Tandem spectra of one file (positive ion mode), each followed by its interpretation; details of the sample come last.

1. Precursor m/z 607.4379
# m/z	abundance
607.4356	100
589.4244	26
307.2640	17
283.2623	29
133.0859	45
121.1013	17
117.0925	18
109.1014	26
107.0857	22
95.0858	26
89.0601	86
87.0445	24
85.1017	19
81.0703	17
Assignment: Low-mass fragments fit 133.0859 C6H13O3+, 109.1014 C8H13+, 107.0857 C8H11+, 95.0858 C7H11+, 89.0601 C4H9O2+, 87.0445 C4H7O2+, 85.1017 C6H13+, 81.0703 C6H9+. Possible markers: 133.0859 (polyethylene glycol unit), 89.0601 (polyethylene glycol unit). It comes off at 5.7 min.

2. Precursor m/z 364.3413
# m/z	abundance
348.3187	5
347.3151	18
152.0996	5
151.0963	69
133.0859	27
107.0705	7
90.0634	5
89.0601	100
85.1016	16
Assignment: Tentatively 2-[2-(2-tetradecoxyethoxy)ethoxy]ethanol, CCCCCCCCCCCCCCOCCOCCOCCO or a related isomer (C20H42O4, [M+NH4]+). Class: Organooxygen compounds. Confidence 0.61. It comes off at 5.8 min.
Fragment ions: 347.3151 = C20H43O4+ (loss of NH3); 151.0963 = C6H15O4+; 107.0705 = C4H11O3+; 85.1016 = C6H13+
Chance of each structure for C20H42O4 [M+NH4]+: 2-[2-(2-tetradecoxyethoxy)ethoxy]ethanol, CCCCCCCCCCCCCCOCCOCCOCCO 0.61; none of these 0.39

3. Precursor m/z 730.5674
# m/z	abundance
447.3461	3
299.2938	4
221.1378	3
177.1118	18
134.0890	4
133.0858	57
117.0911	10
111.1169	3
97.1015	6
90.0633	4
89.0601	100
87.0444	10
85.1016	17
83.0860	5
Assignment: Tentatively CCCCCCCCCCCCCCCOCCOCCOCCOCCOCCOCCOCCOCCOCCOCCOCCO or a related isomer (C37H76O12, [M+NH4]+). Class: Organooxygen compounds. Confidence 0.52. It comes off at 5.8 min.
Fragment ions: 177.1118 = C8H17O4+; 133.0858 = C6H13O3+; 117.0911 = C6H13O2+; 97.1015 = C7H13+; 89.0601 = C4H9O2+; 87.0444 = C4H7O2+; 85.1016 = C6H13+; 83.0860 = C6H11+
Chance of each structure for C37H76O12 [M+NH4]+: CCCCCCCCCCCCCCCOCCOCCOCCOCCOCCOCCOCCOCCOCCOCCOCCO 0.41; none of these 0.59

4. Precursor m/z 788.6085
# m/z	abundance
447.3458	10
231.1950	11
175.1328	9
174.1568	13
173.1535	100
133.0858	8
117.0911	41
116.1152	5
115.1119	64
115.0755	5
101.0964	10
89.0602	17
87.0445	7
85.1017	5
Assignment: C40H86NO13+; most likely C40H82O13 as [M+NH4]+. No structure assigned. Class: Organooxygen compounds. Confidence 0.86. It comes off at 5.8 min.
Fragment ions: 231.1950 = C13H27O3+; 175.1328 = C9H19O3+; 173.1535 = C10H21O2+; 133.0858 = C6H13O3+; 117.0911 = C6H13O2+; 115.1119 = C7H15O+; 115.0755 = C6H11O2+; 101.0964 = C6H13O+; 89.0602 = C4H9O2+; 87.0445 = C4H7O2+; 85.1017 = C6H13+
Chance of each structure for C40H82O13 [M+NH4]+: CCCCOCC(C)OCC(C)OCC(C)OCC(C)OCC(C)OCC(C)OCC(C)OCC(C)OCC(C)OCC(C)OCC(C)OCC(C)O 0.49; CCCCOC(C)COC(C)COC(C)COC(C)COC(C)COC(C)COC(C)COC(C)COC(C)COC(C)COC(C)COC(C)CO 0.15; none of these 0.36

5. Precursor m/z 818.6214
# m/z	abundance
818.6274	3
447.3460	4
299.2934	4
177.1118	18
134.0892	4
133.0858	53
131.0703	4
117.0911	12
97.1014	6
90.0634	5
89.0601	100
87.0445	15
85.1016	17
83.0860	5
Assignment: Tentatively CCCCCCCCCCCCCCCOCCOCCOCCOCCOCCOCCOCCOCCOCCOCCOCCOCCOCCO or a related isomer (C41H84O14, [M+NH4]+). Confidence 0.50. It comes off at 5.8 min.
Fragment ions: 818.6274 = C41H88NO14+ (precursor); 447.3460 = C28H47O4+; 299.2934 = C19H39O2+; 177.1118 = C8H17O4+; 133.0858 = C6H13O3+; 131.0703 = C6H11O3+; 117.0911 = C6H13O2+; 97.1014 = C7H13+; 89.0601 = C4H9O2+; 87.0445 = C4H7O2+; 85.1016 = C6H13+; 83.0860 = C6H11+
Chance of each structure for C41H84O14 [M+NH4]+: CCCCCCCCCCCCCCCOCCOCCOCCOCCOCCOCCOCCOCCOCCOCCOCCOCCOCCO 0.50; none of these 0.50

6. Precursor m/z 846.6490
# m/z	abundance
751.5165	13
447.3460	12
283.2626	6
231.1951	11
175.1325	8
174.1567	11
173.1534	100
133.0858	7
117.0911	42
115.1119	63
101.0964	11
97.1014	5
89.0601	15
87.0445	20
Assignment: C43H92NO14+; most likely C43H88O14 as [M+NH4]+. No structure assigned. Class: Organooxygen compounds. Confidence 0.81. It comes off at 5.8 min.
Fragment ions: 447.3460 = C28H47O4+; 283.2626 = C18H35O2+; 231.1951 = C13H27O3+; 175.1325 = C9H19O3+; 173.1534 = C10H21O2+; 133.0858 = C6H13O3+; 117.0911 = C6H13O2+; 115.1119 = C7H15O+; 101.0964 = C6H13O+; 97.1014 = C7H13+; 89.0601 = C4H9O2+; 87.0445 = C4H7O2+
Chance of each structure for C43H88O14 [M+NH4]+: CCCCOCC(C)OCC(C)OCC(C)OCC(C)OCC(C)OCC(C)OCC(C)OCC(C)OCC(C)OCC(C)OCC(C)OCC(C)OCC(C)O (in silico) 0.17; CCCCOC(C)COC(C)COC(C)COC(C)COC(C)COC(C)COC(C)COC(C)COC(C)COC(C)COC(C)COC(C)COC(C)CO 0.09; none of these 0.74

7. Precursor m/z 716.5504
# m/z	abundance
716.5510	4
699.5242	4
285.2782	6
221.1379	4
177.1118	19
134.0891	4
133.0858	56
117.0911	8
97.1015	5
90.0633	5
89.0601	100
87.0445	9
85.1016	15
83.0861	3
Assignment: Tentatively CCCCCCCCCCCCCCOCCOCCOCCOCCOCCOCCOCCOCCOCCOCCOCCO or a related isomer (C36H74O12, [M+NH4]+). Class: Organooxygen compounds. Confidence 0.69. It comes off at 5.7 min.
Fragment ions: 716.5510 = C36H78NO12+ (precursor); 699.5242 = C36H75O12+ (loss of NH3); 285.2782 = C18H37O2+; 177.1118 = C8H17O4+; 133.0858 = C6H13O3+; 117.0911 = C6H13O2+; 97.1015 = C7H13+; 89.0601 = C4H9O2+; 87.0445 = C4H7O2+; 85.1016 = C6H13+
Chance of each structure for C36H74O12 [M+NH4]+: CCCCCCCCCCCCCCOCCOCCOCCOCCOCCOCCOCCOCCOCCOCCOCCO 0.69; none of these 0.31

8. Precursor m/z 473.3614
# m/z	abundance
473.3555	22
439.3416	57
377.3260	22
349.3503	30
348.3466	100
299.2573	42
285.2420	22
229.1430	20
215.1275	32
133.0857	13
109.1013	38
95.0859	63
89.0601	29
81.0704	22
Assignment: Composition C30H49O4+; not identified further. Confidence 0.94. It comes off at 5.8 min.
Fragment ions: 299.2573 = C18H35O3+; 285.2420 = C17H33O3+; 229.1430 = C12H21O4+; 215.1275 = C11H19O4+; 109.1013 = C8H13+; 95.0859 = C7H11+; 81.0704 = C6H9+

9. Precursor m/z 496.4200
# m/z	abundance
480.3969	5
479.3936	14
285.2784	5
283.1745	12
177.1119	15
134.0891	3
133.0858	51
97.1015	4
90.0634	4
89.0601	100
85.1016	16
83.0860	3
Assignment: Tentatively 3,6,9,12,15,18-Hexaoxadotriacontan-1-ol, CCCCCCCCCCCCCCOCCOCCOCCOCCOCCOCCO or a related isomer (C26H54O7, [M+NH4]+). Class: Organooxygen compounds. Confidence 0.59. It comes off at 5.8 min.
Fragment ions: 479.3936 = C26H55O7+ (loss of NH3); 283.1745 = C12H27O7+; 97.1015 = C7H13+; 85.1016 = C6H13+
Chance of each structure for C26H54O7 [M+NH4]+: 3,6,9,12,15,18-Hexaoxadotriacontan-1-ol, CCCCCCCCCCCCCCOCCOCCOCCOCCOCCOCCO 0.59; none of these 0.41

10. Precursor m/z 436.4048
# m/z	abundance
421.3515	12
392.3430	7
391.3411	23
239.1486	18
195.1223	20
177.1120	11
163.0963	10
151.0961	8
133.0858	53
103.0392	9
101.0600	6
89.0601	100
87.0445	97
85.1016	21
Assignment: Low-mass fragments fit 133.0858 C6H13O3+, 103.0392 C4H7O3+, 101.0600 C5H9O2+, 89.0601 C4H9O2+, 87.0445 C4H7O2+, 85.1016 C6H13+. Possible markers: 133.0858 (polyethylene glycol unit), 89.0601 (polyethylene glycol unit). It comes off at 5.8 min.

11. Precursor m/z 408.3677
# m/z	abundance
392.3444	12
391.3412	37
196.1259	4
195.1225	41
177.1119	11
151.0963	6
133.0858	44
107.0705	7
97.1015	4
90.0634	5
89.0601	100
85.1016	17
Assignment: Tentatively 2-[2-[2-(2-tetradecoxyethoxy)ethoxy]ethoxy]ethanol, CCCCCCCCCCCCCCOCCOCCOCCOCCO or a related isomer (C22H46O5, [M+NH4]+). Class: Organooxygen compounds. Confidence 0.69. It comes off at 5.8 min.
Fragment ions: 391.3412 = C22H47O5+ (loss of NH3); 195.1225 = C8H19O5+; 151.0963 = C6H15O4+; 107.0705 = C4H11O3+; 85.1016 = C6H13+
Chance of each structure for C22H46O5 [M+NH4]+: 2-[2-[2-(2-tetradecoxyethoxy)ethoxy]ethoxy]ethanol, CCCCCCCCCCCCCCOCCOCCOCCOCCO 0.69; none of these 0.31

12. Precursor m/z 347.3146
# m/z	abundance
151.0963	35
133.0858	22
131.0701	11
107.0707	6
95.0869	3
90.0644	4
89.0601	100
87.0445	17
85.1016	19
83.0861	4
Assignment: Likely 2-[2-(2-tetradecoxyethoxy)ethoxy]ethanol, CCCCCCCCCCCCCCOCCOCCOCCO or a close isomer (C20H42O4, [M+H]+). Class: Organooxygen compounds. Confidence 0.71. It comes off at 5.8 min.
Fragment ions: 151.0963 = C6H15O4+; 131.0701 = C6H11O3+; 107.0707 = C4H11O3+; 87.0445 = C4H7O2+; 85.1016 = C6H13+; 83.0861 = C6H11+
Chance of each structure for C20H42O4 [M+H]+: 2-[2-(2-tetradecoxyethoxy)ethoxy]ethanol, CCCCCCCCCCCCCCOCCOCCOCCO 0.71; none of these 0.29

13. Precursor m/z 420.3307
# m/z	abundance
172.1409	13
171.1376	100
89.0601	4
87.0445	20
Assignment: [M+NH4]+ of C22H42O6; best candidate, uncertain: Triethylene glycol bis(2-ethylhexanoate), CCCCC(CC)C(=O)OCCOCCOCCOC(=O)C(CC)CCCC. A better scan would help confirm this. Confidence 0.69. It comes off at 5.7 min.
Fragment ions: 171.1376 = C10H19O2+; 87.0445 = C4H7O2+
Chance of each structure for C22H42O6 [M+NH4]+: Triethylene glycol bis(2-ethylhexanoate), CCCCC(CC)C(=O)OCCOCCOCCOC(=O)C(CC)CCCC 0.69; none of these 0.31

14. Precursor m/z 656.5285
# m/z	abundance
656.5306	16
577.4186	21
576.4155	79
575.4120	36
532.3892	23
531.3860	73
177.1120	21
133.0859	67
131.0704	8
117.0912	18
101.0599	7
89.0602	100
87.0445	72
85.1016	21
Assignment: C34H74NO10+; most likely C34H70O10 as [M+NH4]+. No structure assigned. Class: Organooxygen compounds. A better scan would help confirm this. Confidence 0.83. It comes off at 5.8 min.
Fragment ions: 656.5306 = C34H74NO10+ (precursor); 131.0704 = C6H11O3+; 117.0912 = C6H13O2+; 101.0599 = C5H9O2+; 87.0445 = C4H7O2+; 85.1016 = C6H13+
Chance of each structure for C34H70O10 [M+NH4]+: CCCCCCCCCCCCCCCCOCCOCCOCCOCCOCCOCCOCCOCCOCCO 0.37; none of these 0.63

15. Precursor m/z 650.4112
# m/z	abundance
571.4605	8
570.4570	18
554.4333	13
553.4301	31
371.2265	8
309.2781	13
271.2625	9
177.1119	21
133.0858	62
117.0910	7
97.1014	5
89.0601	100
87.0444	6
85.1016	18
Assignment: Tentatively CCCCCCCCCCCCCOCCOCCOCCOCCOCCOCCOCCOCCOS(=O)(=O)O or a related isomer (C29H60O12S, [M+NH4]+). Class: Organic sulfuric acids and derivatives. Confidence 0.51. It comes off at 5.8 min.
Fragment ions: 553.4301 = C29H61O9+ (loss of H3NO3S); 371.2265 = C16H35O9+; 309.2781 = C20H37O2+; 271.2625 = C17H35O2+; 177.1119 = C8H17O4+; 133.0858 = C6H13O3+; 117.0910 = C6H13O2+; 97.1014 = C7H13+; 89.0601 = C4H9O2+; 87.0444 = C4H7O2+; 85.1016 = C6H13+
Chance of each structure for C29H60O12S [M+NH4]+: CCCCCCCCCCCCCOCCOCCOCCOCCOCCOCCOCCOCCOS(=O)(=O)O 0.40; none of these 0.60

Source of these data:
Instrument: Orbitrap (Q-Exactive)
Study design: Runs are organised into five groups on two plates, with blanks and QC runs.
Sample metadata: run type: blank
